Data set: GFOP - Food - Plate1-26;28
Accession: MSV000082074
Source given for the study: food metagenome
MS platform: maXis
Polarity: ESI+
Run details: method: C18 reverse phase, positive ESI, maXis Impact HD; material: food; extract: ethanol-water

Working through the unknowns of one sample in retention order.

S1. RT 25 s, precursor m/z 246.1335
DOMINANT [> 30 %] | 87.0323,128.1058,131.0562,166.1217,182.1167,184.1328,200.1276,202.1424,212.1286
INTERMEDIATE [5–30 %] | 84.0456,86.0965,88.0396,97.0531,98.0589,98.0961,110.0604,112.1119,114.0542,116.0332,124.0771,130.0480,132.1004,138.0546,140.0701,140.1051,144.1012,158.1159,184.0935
C11H20NO5+; most likely C11H19NO5 as [M+H]+. No structure assigned. Estimated probability 0.76.
Fragment ions: 200.1276: C10H18NO3+ loss of CH2O2; 184.1328: C10H18NO2+ loss of CH2O3; 182.1167: C10H16NO2+ loss of CH2O2 + H2O; 166.1217: C10H16NO+ loss of CH4O4; 144.1012: C7H14NO2+ loss of C4H6O3; 140.0701: C7H10NO2+ loss of C4H10O3; 116.0332: C4H6NO3+ loss of C7H14O2; 114.0542: C5H8NO2+ loss of C6H12O3; 112.1119: C7H14N+ loss of C4H6O5; 110.0604: C6H8NO+ loss of C5H12O4; 98.0961: C6H12N+ loss of C5H8O5; 88.0396: C3H6NO2+ loss of C8H14O3; 86.0965: C5H12N+ loss of C6H8O5

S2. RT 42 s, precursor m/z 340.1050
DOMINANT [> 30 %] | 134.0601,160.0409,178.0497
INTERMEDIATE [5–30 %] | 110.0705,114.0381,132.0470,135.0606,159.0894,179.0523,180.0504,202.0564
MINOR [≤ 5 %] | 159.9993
Mass differences fit C6H12O6 to 160.0409. Low-mass fragments fit 110.0705 C5H8N3+. No formula scored well. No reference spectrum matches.

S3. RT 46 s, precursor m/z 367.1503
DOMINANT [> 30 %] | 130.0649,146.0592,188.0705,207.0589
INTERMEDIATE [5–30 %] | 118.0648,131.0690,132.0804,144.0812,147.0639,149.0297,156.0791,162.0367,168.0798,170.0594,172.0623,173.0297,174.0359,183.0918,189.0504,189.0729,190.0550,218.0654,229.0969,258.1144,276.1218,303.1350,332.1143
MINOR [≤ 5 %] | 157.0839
[M+H]+ of C17H22N2O7; best candidate, uncertain: 1-beta-D-Glucopyranosyl-L-tryptophan, NC(Cc1cn(C2OC(CO)C(O)C(O)C2O)c2ccccc12)C(=O)O. Class: Nucleoside and nucleotide analogues. Estimated probability 0.69.
Candidates for C17H22N2O7 [M+H]+, with the chance of each: 1-beta-D-Glucopyranosyl-L-tryptophan, NC(Cc1cn(C2OC(CO)C(O)C(O)C2O)c2ccccc12)C(=O)O: 0.69; Tryptophan 2-C-mannoside, NC(Cc1c(C2OC(CO)C(O)C(O)C2O)[nH]c2ccccc12)C(=O)O: 0.09; none of these: 0.22
Fragment ions: 276.1218: C15H18NO4+ loss of C2H5NO3; 229.0969: C13H13N2O2+ loss of C4H10O5; 218.0654: C8H12NO6+ loss of C9H11NO; 189.0504: C6H9N2O5+ loss of C11H14O2; 188.0705: C11H10NO2+ loss of C6H13NO5; 183.0918: C12H11N2+ loss of C5H12O7; 170.0594: C11H8NO+ loss of C6H15NO6; 168.0798: C12H10N+ loss of C5H13NO7; 146.0592: C9H8NO+; 144.0812: C10H10N+; 132.0804: C9H10N+; 130.0649: C9H8N+; 118.0648: C8H8N+

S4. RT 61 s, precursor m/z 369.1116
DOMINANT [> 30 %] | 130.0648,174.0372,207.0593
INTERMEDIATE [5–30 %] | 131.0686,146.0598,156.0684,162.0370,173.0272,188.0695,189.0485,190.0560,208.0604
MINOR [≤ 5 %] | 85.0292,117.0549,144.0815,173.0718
Likely 3-Indolylmethyldesulfoglucosinolate, OCC1OC(SC(Cc2c[nH]c3ccccc23)=NO)C(O)C(O)C1O (C16H20N2O6S, [M+H]+). Estimated probability 0.76.
Candidates for C16H20N2O6S [M+H]+, with the chance of each: 3-Indolylmethyldesulfoglucosinolate, OCC1OC(SC(Cc2c[nH]c3ccccc23)=NO)C(O)C(O)C1O: 0.76; none of these: 0.24
Fragment ions: 207.0593: C10H11N2OS+ from *SC(Cc1c[nH]c2ccccc12)=NO; 190.0560: C10H10N2S+•; 189.0485: C10H9N2S+ loss of C6H12O6; 188.0695: C11H10NO2+ loss of C5H11NO4S; 174.0372: C10H8NS+ loss of C6H13NO6; 173.0272: C7H9O3S+ loss of C9H12N2O3; 162.0370: C9H8NS+; 146.0598: C9H8NO+; 144.0815: C10H10N+; 130.0648: C9H8N+ indolylmethyl (quinolinium); 117.0549: C5H9O3+

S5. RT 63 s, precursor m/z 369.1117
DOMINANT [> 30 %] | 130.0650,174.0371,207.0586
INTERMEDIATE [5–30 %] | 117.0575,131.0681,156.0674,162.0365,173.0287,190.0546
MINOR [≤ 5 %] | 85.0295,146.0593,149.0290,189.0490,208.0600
Likely 3-Indolylmethyldesulfoglucosinolate, OCC1OC(SC(Cc2c[nH]c3ccccc23)=NO)C(O)C(O)C1O (C16H20N2O6S, [M+H]+). Estimated probability 0.76.
Candidates for C16H20N2O6S [M+H]+, with the chance of each: 3-Indolylmethyldesulfoglucosinolate, OCC1OC(SC(Cc2c[nH]c3ccccc23)=NO)C(O)C(O)C1O: 0.76; none of these: 0.24
Fragment ions: 207.0586: C10H11N2OS+ from *SC(Cc1c[nH]c2ccccc12)=NO; 174.0371: C10H8NS+ loss of C6H13NO6; 173.0287: C10H7NS+•; 162.0365: C9H8NS+; 130.0650: C9H8N+ indolylmethyl (quinolinium)

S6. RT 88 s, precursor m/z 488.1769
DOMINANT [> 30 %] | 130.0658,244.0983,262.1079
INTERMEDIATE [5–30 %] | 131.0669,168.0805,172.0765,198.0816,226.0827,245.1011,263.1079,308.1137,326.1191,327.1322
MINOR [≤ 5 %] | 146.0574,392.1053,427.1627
C21H30NO12+; most likely C21H29NO12 as [M+H]+. No structure assigned. This scan alone may not settle the call. Estimated probability 0.77.
Fragment ions: 308.1137: C15H18NO6+ loss of C6H12O6; 262.1079: C14H16NO4+; 168.0805: C12H10N+; 130.0658: C9H8N+

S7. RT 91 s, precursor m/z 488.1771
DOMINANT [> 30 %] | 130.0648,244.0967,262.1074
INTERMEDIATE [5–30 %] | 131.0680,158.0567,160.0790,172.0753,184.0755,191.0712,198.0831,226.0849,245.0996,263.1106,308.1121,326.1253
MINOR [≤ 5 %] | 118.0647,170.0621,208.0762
C21H30NO12+; most likely C21H29NO12 as [M+H]+. No structure assigned. This scan alone may not settle the call. Estimated probability 0.78.
Fragment ions: 308.1121: C15H18NO6+ loss of C6H12O6; 262.1074: C14H16NO4+; 244.0967: C14H14NO3+; 208.0762: C14H10NO+; 184.0755: C12H10NO+; 172.0753: C11H10NO+; 130.0648: C9H8N+; 118.0647: C8H8N+

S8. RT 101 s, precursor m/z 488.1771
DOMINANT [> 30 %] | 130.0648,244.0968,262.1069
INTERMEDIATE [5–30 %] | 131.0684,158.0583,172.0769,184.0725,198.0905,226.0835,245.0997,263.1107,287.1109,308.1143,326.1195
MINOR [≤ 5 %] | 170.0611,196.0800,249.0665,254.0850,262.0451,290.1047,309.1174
C21H30NO12+; most likely C21H29NO12 as [M+H]+. No structure assigned. This scan alone may not settle the call. Estimated probability 0.78.
Fragment ions: 262.1069: C14H16NO4+; 244.0968: C14H14NO3+; 198.0905: C13H12NO+; 130.0648: C9H8N+

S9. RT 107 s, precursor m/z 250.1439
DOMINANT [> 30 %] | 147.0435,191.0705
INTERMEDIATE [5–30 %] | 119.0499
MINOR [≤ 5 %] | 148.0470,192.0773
[M]+ of C14H20NO3; best candidate, uncertain: 4-Coumaroylcholine, C[N+](C)(C)CCOC(=O)C=Cc1ccc(O)cc1. Estimated probability 0.61.
Candidates for C14H20NO3 [M]+, with the chance of each: 4-Coumaroylcholine, C[N+](C)(C)CCOC(=O)C=Cc1ccc(O)cc1: 0.61; none of these: 0.39
Fragment ions: 191.0705: C11H11O3+ loss of C3H9N; 147.0435: C9H7O2+ loss of C5H13NO; 119.0499: C8H7O+ loss of C6H13NO2

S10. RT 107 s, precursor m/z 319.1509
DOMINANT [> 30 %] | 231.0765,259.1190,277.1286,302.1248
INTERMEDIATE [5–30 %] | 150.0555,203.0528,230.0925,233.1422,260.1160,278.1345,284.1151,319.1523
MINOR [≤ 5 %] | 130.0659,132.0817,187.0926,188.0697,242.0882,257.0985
Best ion formula, uncertain: C14H19N6O3+. Estimated probability 0.77.
Fragment ions: 319.1523: C14H19N6O3+ precursor; 302.1248: C14H16N5O3+ loss of NH3; 284.1151: C14H14N5O2+ loss of H2O + NH3; 277.1286: C13H17N4O3+ loss of CH2N2; 259.1190: C13H15N4O2+ loss of CH4N2O; 231.0765: C12H11N2O3+ loss of C2H8N4; 230.0925: C12H12N3O2+ loss of C2H7N3O; 188.0697: C11H10NO2+ loss of C3H9N5O; 150.0555: C8H8NO2+ loss of C6H11N5O; 130.0659: C9H8N+ loss of C5H11N5O3

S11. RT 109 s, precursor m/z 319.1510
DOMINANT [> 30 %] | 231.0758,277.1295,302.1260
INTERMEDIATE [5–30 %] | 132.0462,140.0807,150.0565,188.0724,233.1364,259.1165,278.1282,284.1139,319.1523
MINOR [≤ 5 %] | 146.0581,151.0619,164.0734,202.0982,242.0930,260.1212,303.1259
Best ion formula, uncertain: C14H19N6O3+. Estimated probability 0.77.
Fragment ions: 319.1523: C14H19N6O3+ precursor; 284.1139: C14H14N5O2+ loss of H2O + NH3; 277.1295: C13H17N4O3+ loss of CH2N2; 242.0930: C13H12N3O2+ loss of CH7N3O; 231.0758: C12H11N2O3+ loss of C2H8N4; 151.0619: C6H7N4O+ loss of C8H12N2O2

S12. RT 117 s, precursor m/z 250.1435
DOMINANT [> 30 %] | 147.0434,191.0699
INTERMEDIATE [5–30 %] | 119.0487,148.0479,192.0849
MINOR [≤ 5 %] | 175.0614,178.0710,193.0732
[M]+ of C14H20NO3; best candidate, uncertain: 4-Coumaroylcholine, C[N+](C)(C)CCOC(=O)C=Cc1ccc(O)cc1. Estimated probability 0.61.
Candidates for C14H20NO3 [M]+, with the chance of each: 4-Coumaroylcholine, C[N+](C)(C)CCOC(=O)C=Cc1ccc(O)cc1: 0.61; none of these: 0.39
Fragment ions: 191.0699: C11H11O3+ loss of C3H9N; 147.0434: C9H7O2+ loss of C5H13NO; 119.0487: C8H7O+ loss of C6H13NO2

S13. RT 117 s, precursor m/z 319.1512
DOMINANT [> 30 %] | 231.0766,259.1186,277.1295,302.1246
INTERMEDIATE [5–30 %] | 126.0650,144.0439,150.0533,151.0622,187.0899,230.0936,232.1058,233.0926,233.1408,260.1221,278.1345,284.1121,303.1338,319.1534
Best ion formula, uncertain: C14H19N6O3+. Estimated probability 0.77.
Fragment ions: 319.1534: C14H19N6O3+ precursor; 302.1246: C14H16N5O3+ loss of NH3; 277.1295: C13H17N4O3+ loss of CH2N2; 259.1186: C13H15N4O2+ loss of CH4N2O; 233.0926: C12H13N2O3+ loss of C2H6N4; 231.0766: C12H11N2O3+ loss of C2H8N4; 144.0439: C9H6NO+ loss of C5H13N5O2

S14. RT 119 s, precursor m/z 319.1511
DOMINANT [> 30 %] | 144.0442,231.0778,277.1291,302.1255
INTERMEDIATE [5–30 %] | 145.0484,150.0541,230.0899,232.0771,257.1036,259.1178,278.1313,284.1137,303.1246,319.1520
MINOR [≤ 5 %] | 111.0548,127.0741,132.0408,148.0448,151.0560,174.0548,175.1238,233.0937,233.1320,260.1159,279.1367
Best ion formula, uncertain: C14H19N6O3+. Estimated probability 0.77.
Fragment ions: 319.1520: C14H19N6O3+ precursor; 302.1255: C14H16N5O3+ loss of NH3; 284.1137: C14H14N5O2+ loss of H2O + NH3; 277.1291: C13H17N4O3+ loss of CH2N2; 259.1178: C13H15N4O2+ loss of CH4N2O; 257.1036: C13H13N4O2+ loss of CH6N2O; 174.0548: C10H8NO2+ loss of C4H11N5O; 150.0541: C8H8NO2+ loss of C6H11N5O; 144.0442: C9H6NO+ loss of C5H13N5O2; 132.0408: C3H6N3O3+ loss of C11H13N3

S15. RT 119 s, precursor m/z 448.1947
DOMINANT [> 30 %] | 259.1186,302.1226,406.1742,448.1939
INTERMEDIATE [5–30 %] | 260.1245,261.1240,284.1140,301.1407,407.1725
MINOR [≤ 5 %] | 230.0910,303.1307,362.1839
[M+H]+ of C19H25N7O6; best candidate, uncertain: NC1=NC2NCC(CNc3ccc(C(=O)NC(CCC(=O)O)C(=O)O)cc3)NC2C(=O)N1. Estimated probability 0.57.
Candidates for C19H25N7O6 [M+H]+, with the chance of each: NC1=NC2NCC(CNc3ccc(C(=O)NC(CCC(=O)O)C(=O)O)cc3)NC2C(=O)N1: 0.57; none of these: 0.43
Fragment ions: 448.1939: C19H26N7O6+ precursor; 303.1307: C11H19N4O6+ loss of C8H7N3; 302.1226: C11H18N4O6+•; 301.1407: C14H17N6O2+ loss of C5H9NO4; 284.1140: C14H14N5O2+ loss of C5H12N2O4; 259.1186: C13H15N4O2+ loss of C6H11N3O4

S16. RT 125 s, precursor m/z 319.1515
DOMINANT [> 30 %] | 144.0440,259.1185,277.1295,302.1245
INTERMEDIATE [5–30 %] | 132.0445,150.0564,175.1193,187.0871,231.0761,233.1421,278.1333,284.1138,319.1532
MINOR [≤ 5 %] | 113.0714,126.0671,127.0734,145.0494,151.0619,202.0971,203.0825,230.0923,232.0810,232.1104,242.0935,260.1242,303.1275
Best ion formula, uncertain: C14H19N6O3+. This scan alone may not settle the call. Estimated probability 0.75.
Fragment ions: 319.1532: C14H19N6O3+ precursor; 302.1245: C14H16N5O3+ loss of NH3; 284.1138: C14H14N5O2+ loss of H2O + NH3; 277.1295: C13H17N4O3+ loss of CH2N2; 259.1185: C13H15N4O2+ loss of CH4N2O; 231.0761: C12H11N2O3+ loss of C2H8N4; 230.0923: C12H12N3O2+ loss of C2H7N3O; 202.0971: C11H12N3O+ loss of C3H7N3O2; 187.0871: C11H11N2O+ loss of C3H8N4O2; 175.1193: C6H15N4O2+ loss of C8H4N2O; 144.0440: C9H6NO+ loss of C5H13N5O2; 132.0445: C8H6NO+ loss of C6H13N5O2

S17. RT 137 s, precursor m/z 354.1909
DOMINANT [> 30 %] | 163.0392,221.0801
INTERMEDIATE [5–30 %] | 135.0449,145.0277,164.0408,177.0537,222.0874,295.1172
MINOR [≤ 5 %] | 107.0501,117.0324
Best ion formula, uncertain: C18H28NO6+. Estimated probability 0.70.
Fragment ions: 295.1172: C15H19O6+ loss of C3H9N; 221.0801: C12H13O4+ loss of C6H15NO2; 177.0537: C10H9O3+ loss of C8H19NO3; 163.0392: C9H7O3+ loss of C9H21NO3; 145.0277: C9H5O2+; 135.0449: C8H7O2+; 117.0324: C8H5O+

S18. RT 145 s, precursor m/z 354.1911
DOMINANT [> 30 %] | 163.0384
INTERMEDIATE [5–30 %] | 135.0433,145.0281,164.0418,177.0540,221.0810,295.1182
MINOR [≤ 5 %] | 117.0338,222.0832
Best ion formula, uncertain: C18H28NO6+. Estimated probability 0.70.
Fragment ions: 295.1182: C15H19O6+ loss of C3H9N; 221.0810: C12H13O4+ loss of C6H15NO2; 177.0540: C10H9O3+ loss of C8H19NO3; 163.0384: C9H7O3+ loss of C9H21NO3; 145.0281: C9H5O2+; 135.0433: C8H7O2+

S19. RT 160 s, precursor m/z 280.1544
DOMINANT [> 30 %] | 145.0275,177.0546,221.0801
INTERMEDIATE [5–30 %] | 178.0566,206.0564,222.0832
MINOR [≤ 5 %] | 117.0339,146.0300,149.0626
Likely Feruloylcholine, COc1cc(C=CC(=O)OCC[N+](C)(C)C)ccc1O (C15H22NO4, [M]+). Class: Cinnamic acids and derivatives. Estimated probability 0.77.
Candidates for C15H22NO4 [M]+, with the chance of each: Feruloylcholine, COc1cc(C=CC(=O)OCC[N+](C)(C)C)ccc1O: 0.77; COc1ccc(C=CC(=O)OCC[N+](C)(C)C)cc1O: 0.05; none of these: 0.18
Fragment ions: 221.0801: C12H13O4+ from *CCOC(=O)C=Cc1ccc(O)c(OC)c1; 177.0546: C10H9O3+ feruloyl acylium; 145.0275: C9H5O2+ loss of C6H17NO2; 117.0339: C8H5O+ loss of C7H17NO3
